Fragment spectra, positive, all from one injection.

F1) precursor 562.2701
185.0919 15 C8H13N2O3+
197.1248 5 C5H17N4O4+
207.1066 5 C6H15N4O4+
215.1011 13 C9H15N2O4+
215.1392 6 C10H19N2O3+
217.0857 6 C13H13O3+
219.1335 7 C9H19N2O4+
233.1302 4
234.1070 7 C8H16N3O5+
244.1297 22 C10H18N3O4+
245.0757 16 C9H13N2O6+
245.1310 6
313.1490 4
316.1507 4 C13H22N3O6+
331.1590 64
332.1577 5
344.1434 12
348.1380 5
356.1310 7
358.1585 10
414.2306 7
429.2351 5
457.2311 5 C20H33N4O8+
544.2593 5 C23H38N5O10+
559.2629 8
559.3324 5
560.2676 6
562.2698 100
-> Ion formula probably C23H40N5O11+. The call may need more than this one scan. Estimated probability 0.54. Retention 1.8 min.

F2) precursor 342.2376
86.0962 4 C5H12N+
101.0705 8 C4H9N2O+
110.0654 4
132.1023 7 C6H14NO2+
162.0673 4
164.1084 4 C10H14NO+
169.1285 5
173.1343 4 C13H17+
175.1149 4
181.1337 6 C10H17N2O+
183.1503 42 C10H19N2O+
188.1084 5 C12H14NO+
192.0616 6
195.0835 4
199.1423 5 C10H19N2O2+
211.1458 19
212.1083 4
212.1385 4 C10H18N3O2+
215.1390 4 C10H19N2O3+
219.1270 4
226.1674 5
229.1533 64 C11H21N2O3+
229.7435 4
230.1179 10
231.1604 4
269.1622 5
322.1999 6
342.2389 100 C17H32N3O4+ (precursor)
-> Likely diprotin A, CCC(C)C(N)C(=O)N1CCCC1C(=O)NC(C(=O)O)C(C)CC or a close isomer (C17H31N3O4, [M+H]+). Estimated probability 0.73. Retention 2.6 min.
Structure candidates for C17H31N3O4 [M+H]+, most likely first: diprotin A, CCC(C)C(N)C(=O)N1CCCC1C(=O)NC(C(=O)O)C(C)CC: 0.42; Leu-Pro-Ile, CCC(C)C(NC(=O)C1CCCN1C(=O)C(N)CC(C)C)C(=O)O: 0.07; Ile-Pro-Leu, CCC(C)C(N)C(=O)N1CCCC1C(=O)NC(CC(C)C)C(=O)O: 0.05; CCC(C)C(NC(=O)C1CCCN1C(=O)C(N)C(C)(C)C)C(=O)O: 0.04; none of these: 0.42

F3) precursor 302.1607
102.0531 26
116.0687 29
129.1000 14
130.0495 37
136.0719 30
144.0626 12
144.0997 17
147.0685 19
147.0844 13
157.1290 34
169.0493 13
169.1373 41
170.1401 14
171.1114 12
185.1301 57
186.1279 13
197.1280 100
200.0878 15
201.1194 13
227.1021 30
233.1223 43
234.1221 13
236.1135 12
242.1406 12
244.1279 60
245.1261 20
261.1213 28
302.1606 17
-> Neutral losses: C2H4O2 to 242.1406. By mass alone: 116.0687 C5H10NO2+, 102.0531 C4H8NO2+. Formula: undetermined. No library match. Retention 2.2 min.

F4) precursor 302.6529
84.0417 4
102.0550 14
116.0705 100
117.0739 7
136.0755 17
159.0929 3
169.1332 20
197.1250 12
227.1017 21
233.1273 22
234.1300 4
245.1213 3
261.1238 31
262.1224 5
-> By mass alone: 102.0550 C4H8NO2+. Formula: undetermined. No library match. Retention 2.4 min.

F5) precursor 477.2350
150.0549 4 C8H8NO2+
151.0646 6
157.0955 7 C7H13N2O2+
168.0666 9 C8H10NO3+
173.1255 3
214.0526 16 C9H12NO3S+
215.0543 4
217.0975 15 C12H13N2O2+
229.1054 3
229.1531 100 C11H21N2O3+
230.1566 16
249.0884 55
250.0922 5
261.1215 6
263.1029 4 C10H19N2O4S+
474.2607 5
475.2365 10
477.2335 57 C20H37N4O7S+ (precursor)
-> Likely formula C20H36N4O7S ([M+H]+, ion C20H37N4O7S+). Estimated probability 0.88. Retention 1.9 min.
Structure candidates for C20H36N4O7S [M+H]+, most likely first: CCC(C)C(NC(=O)C1CCCN1C(=O)C(CCS(C)=O)NC(=O)C(N)C(C)O)C(=O)O (in silico): 0.08; CC(C)CC(NC(=O)C1CCCN1C(=O)C(CCS(C)=O)NC(=O)C(N)C(C)O)C(=O)O (in silico): 0.03; none of these: 0.89

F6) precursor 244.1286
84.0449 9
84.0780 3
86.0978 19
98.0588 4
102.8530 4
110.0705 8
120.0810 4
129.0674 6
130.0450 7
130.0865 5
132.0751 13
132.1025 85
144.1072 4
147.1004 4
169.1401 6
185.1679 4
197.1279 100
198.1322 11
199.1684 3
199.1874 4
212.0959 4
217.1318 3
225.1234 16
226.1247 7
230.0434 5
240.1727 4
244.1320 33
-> The ion is C10H18N3O4+. Retention 2.3 min.

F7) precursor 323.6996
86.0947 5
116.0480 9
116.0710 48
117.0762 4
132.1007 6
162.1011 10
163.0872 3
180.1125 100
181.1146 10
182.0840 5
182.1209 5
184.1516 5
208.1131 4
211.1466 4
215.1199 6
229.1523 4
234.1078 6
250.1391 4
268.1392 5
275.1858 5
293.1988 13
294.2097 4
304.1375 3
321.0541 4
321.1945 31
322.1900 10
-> By mass alone: 116.0710 C5H10NO2+, 86.0947 C5H12N+. Formula: undetermined. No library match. Retention 3.2 min.

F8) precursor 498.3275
110.0700 13 C5H8N3+
116.0698 10 C5H10NO2+
155.0829 12 C7H11N2O2+
169.1339 54 C9H17N2O+
171.1126 11 C8H15N2O2+
183.1482 17 C10H19N2O+
185.1668 29
197.1281 31 C10H17N2O2+
211.1419 7
213.1589 29 C11H21N2O2+
215.1360 20
226.1173 9 C10H16N3O3+
226.1581 8 C16H20N+
229.1481 8
231.1683 8 C11H23N2O3+
235.1027 9 C7H15N4O5+
244.1283 8 C10H18N3O4+
254.1480 16
268.1652 18 C13H22N3O3+
328.2210 30
339.2352 9
351.2012 7 C17H27N4O4+
367.2294 16 C18H31N4O4+
379.1899 11
394.2205 8 C21H32NO6+
476.2581 9
496.2799 9
498.3256 100 C24H44N5O6+ (precursor)
-> Likely formula C24H43N5O6 ([M+H]+, ion C24H44N5O6+). This scan alone may not settle the call. Estimated probability 0.71. Retention 3.0 min.

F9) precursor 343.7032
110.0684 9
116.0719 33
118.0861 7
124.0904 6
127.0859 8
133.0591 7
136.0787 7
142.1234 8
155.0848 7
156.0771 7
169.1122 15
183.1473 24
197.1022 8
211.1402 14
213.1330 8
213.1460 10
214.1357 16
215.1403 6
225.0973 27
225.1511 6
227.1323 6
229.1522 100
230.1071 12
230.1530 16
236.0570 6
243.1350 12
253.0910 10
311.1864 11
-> By mass alone: 118.0861 C5H12NO2+, 116.0719 C5H10NO2+. Formula: undetermined. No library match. Retention 2.9 min.

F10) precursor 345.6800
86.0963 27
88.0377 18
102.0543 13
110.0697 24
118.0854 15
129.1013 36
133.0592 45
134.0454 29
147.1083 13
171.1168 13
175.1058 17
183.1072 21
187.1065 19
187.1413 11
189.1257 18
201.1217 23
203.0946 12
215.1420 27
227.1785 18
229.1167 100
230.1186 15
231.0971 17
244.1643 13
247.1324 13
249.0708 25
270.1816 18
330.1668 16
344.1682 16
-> By mass alone: 118.0854 C5H12NO2+, 102.0543 C4H8NO2+, 88.0377 C3H6NO2+, 86.0963 C5H12N+. Often a marker: 86.0963 (leucine or isoleucine immonium); isomers are possible. Formula: undetermined. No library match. Retention 1.8 min.

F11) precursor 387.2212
86.0961 14 C5H12N+
110.0693 38 C5H8N3+
112.0760 8
116.0691 7
129.1030 7 C6H13N2O+
147.0803 9 C10H11O+
148.0594 9 C5H10NO4+
173.0912 40 C7H13N2O3+
175.1111 11 C12H15O+
187.0712 9 C7H11N2O4+
187.1083 54 C8H15N2O3+
187.1439 12 C9H19N2O2+
188.1155 8
201.1185 7
213.1644 8
215.1339 28
227.1017 16 C10H15N2O4+
229.0899 6
229.1201 8
229.1536 100 C11H21N2O3+
230.1568 12
231.1201 19 C11H19O5+
233.1530 11 C15H21O2+
235.1181 17 C10H19O6+
244.1224 19
270.1820 14 C13H24N3O3+
271.1869 7 C15H27O4+
272.1563 18
-> Likely formula C17H30N4O6 ([M+H]+, ion C17H31N4O6+). Estimated probability 0.81. Retention 1.8 min.

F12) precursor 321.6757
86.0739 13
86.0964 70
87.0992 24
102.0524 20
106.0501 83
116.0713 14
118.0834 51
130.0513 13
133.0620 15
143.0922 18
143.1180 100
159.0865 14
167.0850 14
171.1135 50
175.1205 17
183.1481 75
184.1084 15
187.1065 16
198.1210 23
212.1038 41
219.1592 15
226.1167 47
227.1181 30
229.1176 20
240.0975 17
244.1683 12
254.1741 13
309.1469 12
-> By mass alone: 116.0713 C5H10NO2+, 86.0964 C5H12N+. Often a marker: 86.0964 (leucine or isoleucine immonium); isomers are possible. Formula: undetermined. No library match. Retention 2.6 min.

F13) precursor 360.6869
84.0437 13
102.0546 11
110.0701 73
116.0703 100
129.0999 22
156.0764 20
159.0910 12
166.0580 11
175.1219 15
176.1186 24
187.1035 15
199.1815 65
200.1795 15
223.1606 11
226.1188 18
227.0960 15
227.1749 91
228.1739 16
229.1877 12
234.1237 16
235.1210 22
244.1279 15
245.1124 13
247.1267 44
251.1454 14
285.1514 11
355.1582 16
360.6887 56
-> By mass alone: 116.0703 C5H10NO2+, 102.0546 C4H8NO2+. Formula: undetermined. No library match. Retention 1.8 min.

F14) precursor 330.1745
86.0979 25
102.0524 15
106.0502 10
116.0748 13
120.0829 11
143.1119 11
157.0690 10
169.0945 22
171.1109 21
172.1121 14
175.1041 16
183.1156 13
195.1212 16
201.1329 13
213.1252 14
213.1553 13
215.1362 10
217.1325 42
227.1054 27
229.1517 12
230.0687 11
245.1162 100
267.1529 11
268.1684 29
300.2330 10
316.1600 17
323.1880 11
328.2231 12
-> Neutral losses: C5H7NO3 to 201.1329. By mass alone: 86.0979 C5H12N+. Often a marker: 86.0979 (leucine or isoleucine immonium); isomers are possible. Formula: undetermined. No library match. Retention 2.8 min.

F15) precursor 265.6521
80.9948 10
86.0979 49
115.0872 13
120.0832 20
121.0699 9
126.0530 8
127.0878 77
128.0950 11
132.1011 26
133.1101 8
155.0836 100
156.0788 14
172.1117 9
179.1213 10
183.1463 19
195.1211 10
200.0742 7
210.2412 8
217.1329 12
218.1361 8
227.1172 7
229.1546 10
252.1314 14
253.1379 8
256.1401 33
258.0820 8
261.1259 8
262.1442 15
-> Formula: undetermined. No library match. Retention 3.2 min.

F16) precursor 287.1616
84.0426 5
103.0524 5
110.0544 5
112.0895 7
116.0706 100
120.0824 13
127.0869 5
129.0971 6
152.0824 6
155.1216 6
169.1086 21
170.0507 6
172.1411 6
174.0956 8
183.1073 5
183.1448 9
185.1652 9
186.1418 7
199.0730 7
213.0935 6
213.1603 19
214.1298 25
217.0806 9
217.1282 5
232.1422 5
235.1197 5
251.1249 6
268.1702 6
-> Neutral losses: C2H2O3 to 213.1603. By mass alone: 116.0706 C5H10NO2+. Formula: undetermined. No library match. Retention 2.3 min.

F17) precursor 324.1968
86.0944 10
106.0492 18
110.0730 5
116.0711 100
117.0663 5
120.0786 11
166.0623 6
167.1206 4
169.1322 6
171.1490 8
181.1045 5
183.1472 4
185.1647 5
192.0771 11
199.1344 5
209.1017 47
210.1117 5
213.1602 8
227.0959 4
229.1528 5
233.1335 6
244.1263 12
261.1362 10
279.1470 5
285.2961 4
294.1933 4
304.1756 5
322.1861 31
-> By mass alone: 116.0711 C5H10NO2+, 106.0492 C3H8NO3+, 86.0944 C5H12N+. Formula: undetermined. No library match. Retention 2.8 min.

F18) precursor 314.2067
86.0961 13 C5H12N+
98.0976 5 C6H12N+
102.0556 4 C4H8NO2+
112.1107 8 C7H14N+
113.1141 3
116.0693 6 C5H10NO2+
132.1033 15 C6H14NO2+
155.0522 3
155.0868 8 C12H11+
155.1145 6
157.1337 23 C8H17N2O+
169.0986 6 C8H13N2O2+
169.1339 17 C9H17N2O+
185.1261 22 C9H17N2O2+
186.1238 12 C8H16N3O2+
187.0684 3
187.1089 4 C8H15N2O3+
197.1266 44 C10H17N2O2+
198.1345 4
201.1217 91 C9H17N2O3+
202.1262 8
214.1182 4 C9H16N3O3+
215.1428 4
256.1231 4
284.1242 17
314.2055 100 C15H28N3O4+ (precursor)
-> The ion is C15H28N3O4+. This scan alone may not settle the call. Estimated probability 0.97. Retention 2.5 min.

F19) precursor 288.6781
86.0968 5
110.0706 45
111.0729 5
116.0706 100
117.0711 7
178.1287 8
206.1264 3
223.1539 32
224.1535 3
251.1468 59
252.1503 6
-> By mass alone: 86.0968 C5H12N+. Formula: undetermined. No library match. Retention 2.6 min.

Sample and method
Organism: Staphylococcus epidermidis
Mass spectrometer: maXis
Preparation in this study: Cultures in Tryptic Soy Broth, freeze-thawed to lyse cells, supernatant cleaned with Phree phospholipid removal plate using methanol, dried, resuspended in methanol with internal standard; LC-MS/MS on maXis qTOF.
Setting: healthy human skin isolate
Medium: Tryptic Soy Broth
Material: bacterial culture supernatant extract
Extract: methanol
Dataset: Staphylococcus healthy skin isolates
